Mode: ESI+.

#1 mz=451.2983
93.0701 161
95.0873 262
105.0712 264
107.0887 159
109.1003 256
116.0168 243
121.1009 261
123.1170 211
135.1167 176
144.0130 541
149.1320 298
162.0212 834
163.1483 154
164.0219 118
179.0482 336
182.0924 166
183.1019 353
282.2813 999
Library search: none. No confident formula. Low-mass fragments fit 163.1483 C12H19+, 149.1320 C11H17+, 135.1167 C10H15+, 123.1170 C9H15+, 121.1009 C9H13+, 93.0701 C7H9+. Retention 381 s.

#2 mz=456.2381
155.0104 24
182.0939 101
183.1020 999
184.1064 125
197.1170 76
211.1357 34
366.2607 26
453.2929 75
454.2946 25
Best ion formula, uncertain: C21H39NNaO6S+. Another ion of the same compound would help confirm this. (p = 0.51). Retention 390 s.
Annotated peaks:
  197.1170 C11H17O3+

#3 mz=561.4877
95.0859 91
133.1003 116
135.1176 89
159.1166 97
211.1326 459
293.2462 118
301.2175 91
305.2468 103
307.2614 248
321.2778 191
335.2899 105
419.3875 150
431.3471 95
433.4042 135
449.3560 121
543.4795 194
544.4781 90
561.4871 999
Best ion formula, uncertain: C36H65O4+. (p = 0.78). Retention 405 s.
Annotated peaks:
  95.0859 C7H11+
  133.1003 C10H13+
  135.1176 C10H15+
  159.1166 C12H15+
  211.1326 C12H19O3+
  305.2468 C20H33O2+
  321.2778 C21H37O2+
  419.3875 C28H51O2+
  433.4042 C29H53O2+
  561.4871 C36H65O4+ precursor

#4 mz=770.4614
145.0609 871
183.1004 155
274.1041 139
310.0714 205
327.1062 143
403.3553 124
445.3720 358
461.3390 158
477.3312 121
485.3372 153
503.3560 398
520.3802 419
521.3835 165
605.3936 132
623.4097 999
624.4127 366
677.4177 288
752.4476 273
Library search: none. No confident formula. Low-mass fragments fit 145.0609 C5H9N2O3+. Retention 413 s.

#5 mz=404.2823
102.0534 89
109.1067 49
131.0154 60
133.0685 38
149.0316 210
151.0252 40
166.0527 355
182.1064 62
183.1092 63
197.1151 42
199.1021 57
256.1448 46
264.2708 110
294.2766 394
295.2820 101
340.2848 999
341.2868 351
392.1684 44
The ion is C21H42NO4S+. A better scan would help confirm this. (p = 0.95). Retention 415 s.
Annotated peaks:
  131.0154 C5H7O2S+
  166.0527 C5H12NO3S+
  340.2848 C20H38NO3+ (CH4OS lost)

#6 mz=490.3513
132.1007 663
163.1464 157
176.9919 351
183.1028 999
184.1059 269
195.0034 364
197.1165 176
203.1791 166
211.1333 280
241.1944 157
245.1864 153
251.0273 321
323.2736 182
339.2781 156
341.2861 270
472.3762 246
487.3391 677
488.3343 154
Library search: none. No confident formula. Retention 419 s.

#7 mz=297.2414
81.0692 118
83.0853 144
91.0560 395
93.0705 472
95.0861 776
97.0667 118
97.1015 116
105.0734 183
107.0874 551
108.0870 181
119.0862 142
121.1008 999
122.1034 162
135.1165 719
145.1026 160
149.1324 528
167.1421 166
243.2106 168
Tentatively the lipid FA 18:2;O (C18H32O3, [M+H]+). (p = 0.52). Retention 425 s.
Annotated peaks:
  81.0692 C6H9+
  83.0853 C6H11+
  93.0705 C7H9+
  95.0861 C7H11+
  97.1015 C7H13+
  119.0862 C9H11+
  121.1008 C9H13+
  135.1165 C10H15+
  149.1324 C11H17+
  167.1421 C11H19O+
  243.2106 C18H27+ (3 H2O lost)

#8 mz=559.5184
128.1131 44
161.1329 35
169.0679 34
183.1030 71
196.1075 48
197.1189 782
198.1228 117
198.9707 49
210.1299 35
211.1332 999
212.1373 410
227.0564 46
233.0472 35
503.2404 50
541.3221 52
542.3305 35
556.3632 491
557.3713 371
The ion is C36H67N2O2+. A better scan would help confirm this. Much of the strong signal is not assigned to this ion. Retention 447 s.

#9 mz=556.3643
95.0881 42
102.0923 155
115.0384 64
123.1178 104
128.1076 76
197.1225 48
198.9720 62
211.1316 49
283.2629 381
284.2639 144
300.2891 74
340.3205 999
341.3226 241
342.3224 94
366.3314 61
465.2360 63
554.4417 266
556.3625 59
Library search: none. No confident formula. Low-mass fragments fit 128.1076 C7H14NO+, 115.0384 C5H7O3+. Retention 449 s.

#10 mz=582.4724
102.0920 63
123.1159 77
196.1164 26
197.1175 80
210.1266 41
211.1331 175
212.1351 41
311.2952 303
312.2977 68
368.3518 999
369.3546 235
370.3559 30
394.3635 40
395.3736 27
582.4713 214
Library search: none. Tentative formulas, best first: C34H64NO6+, score 0.77. Under C34H64NO6+: fragment formulas: 368.3518 C23H46NO2+, 311.2952 C20H39O2+, 211.1331 C12H19O3+, 197.1175 C11H17O3+, 123.1159 C9H15+. Retention 479 s.

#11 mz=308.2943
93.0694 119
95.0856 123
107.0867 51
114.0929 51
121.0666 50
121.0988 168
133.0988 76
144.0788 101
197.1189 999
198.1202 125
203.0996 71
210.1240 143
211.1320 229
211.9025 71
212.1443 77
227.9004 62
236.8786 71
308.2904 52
Best ion formula, uncertain: C20H38NO+. Another ion of the same compound would help confirm this. Much of the strong signal is not assigned to this ion. Retention 486 s.

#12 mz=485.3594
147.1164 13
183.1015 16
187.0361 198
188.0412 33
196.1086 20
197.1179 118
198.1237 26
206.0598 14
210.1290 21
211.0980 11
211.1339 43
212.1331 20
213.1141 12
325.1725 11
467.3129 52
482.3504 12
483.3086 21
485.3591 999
C29H50NaO4+; most likely C29H50O4 as [M+Na]+. No structure assigned. Another ion of the same compound would help confirm this. (p = 0.78). Retention 495 s.
Annotated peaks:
  147.1164 C11H15+
  187.0361 C9H8NaO3+
  196.1086 C11H16O3+•
  197.1179 C11H17O3+
  485.3591 C29H50NaO4+ precursor

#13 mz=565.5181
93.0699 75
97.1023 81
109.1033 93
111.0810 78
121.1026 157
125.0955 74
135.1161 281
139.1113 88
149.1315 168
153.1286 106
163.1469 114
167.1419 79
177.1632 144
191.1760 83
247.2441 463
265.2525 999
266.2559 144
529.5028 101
Best ion formula, uncertain: C36H69O4+. Likely class: Fatty Acyls. A better scan would help confirm this. (p = 0.78). Retention 503 s.
Annotated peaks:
  93.0699 C7H9+
  111.0810 C7H11O+
  125.0955 C8H13O+
  135.1161 C10H15+
  139.1113 C9H15O+
  149.1315 C11H17+
  177.1632 C13H21+
  265.2525 C18H33O+

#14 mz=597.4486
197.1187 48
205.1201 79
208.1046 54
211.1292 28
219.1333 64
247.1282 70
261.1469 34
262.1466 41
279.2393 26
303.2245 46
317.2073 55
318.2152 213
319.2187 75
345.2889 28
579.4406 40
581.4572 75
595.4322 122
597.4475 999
The ion is C36H62NaO5+. Another ion of the same compound would help confirm this. Retention 532 s.

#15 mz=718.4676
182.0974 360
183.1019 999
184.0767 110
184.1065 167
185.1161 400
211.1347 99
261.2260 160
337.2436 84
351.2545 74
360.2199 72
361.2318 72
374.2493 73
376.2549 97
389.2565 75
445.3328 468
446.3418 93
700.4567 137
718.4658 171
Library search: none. No confident formula. Neutral losses: H2O to 700.4567. Retention 534 s.

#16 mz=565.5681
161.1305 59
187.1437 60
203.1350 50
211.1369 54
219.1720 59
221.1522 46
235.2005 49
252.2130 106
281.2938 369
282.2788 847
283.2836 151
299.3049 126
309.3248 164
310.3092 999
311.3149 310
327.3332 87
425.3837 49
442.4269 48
Likely N-[2-(hexadecanoylamino)ethyl]octadecanamide, CCCCCCCCCCCCCCCCCC(=O)NCCNC(=O)CCCCCCCCCCCCCCC or a close isomer (C36H72N2O2, [M+H]+). Likely class: Fatty Acyls. A better scan would help confirm this. (p = 0.70). Retention 542 s.
Candidates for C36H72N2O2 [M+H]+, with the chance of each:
  N-[2-(hexadecanoylamino)ethyl]octadecanamide, CCCCCCCCCCCCCCCCCC(=O)NCCNC(=O)CCCCCCCCCCCCCCC (0.70)
  other (0.30)
Annotated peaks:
  187.1437 C9H19N2O2+
  282.2788 C18H36NO+
  299.3049 C18H39N2O+
  310.3092 C20H40NO+

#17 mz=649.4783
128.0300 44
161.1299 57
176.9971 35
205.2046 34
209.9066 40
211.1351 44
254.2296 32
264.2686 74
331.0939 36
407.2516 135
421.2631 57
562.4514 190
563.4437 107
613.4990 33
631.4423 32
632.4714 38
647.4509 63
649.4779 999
Best ion formula, uncertain: C35H66N2NaO7+. A better scan would help confirm this. Retention 577 s.

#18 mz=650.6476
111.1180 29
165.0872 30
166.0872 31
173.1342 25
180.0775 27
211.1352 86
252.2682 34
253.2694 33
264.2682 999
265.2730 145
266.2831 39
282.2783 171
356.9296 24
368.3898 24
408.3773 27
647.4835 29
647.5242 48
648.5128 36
Tentatively the lipid Cer 42:1;O2 (C42H83NO3, [M+H]+). (p = 0.58). Retention 601 s.
Annotated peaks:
  264.2682 C18H34N+
  282.2783 C18H36NO+

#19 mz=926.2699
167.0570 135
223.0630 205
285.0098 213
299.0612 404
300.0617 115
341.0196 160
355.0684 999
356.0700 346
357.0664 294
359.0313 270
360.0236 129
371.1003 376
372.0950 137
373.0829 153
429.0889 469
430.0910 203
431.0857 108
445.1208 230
Reads as siloxane background ion. (p = 0.95). Retention 627 s.

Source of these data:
Species: Mus musculus
Instrument: impact
Method: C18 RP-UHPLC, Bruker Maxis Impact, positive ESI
Material: caecum tissue
Health: healthy
Extract: methanol-water (1:1)
Data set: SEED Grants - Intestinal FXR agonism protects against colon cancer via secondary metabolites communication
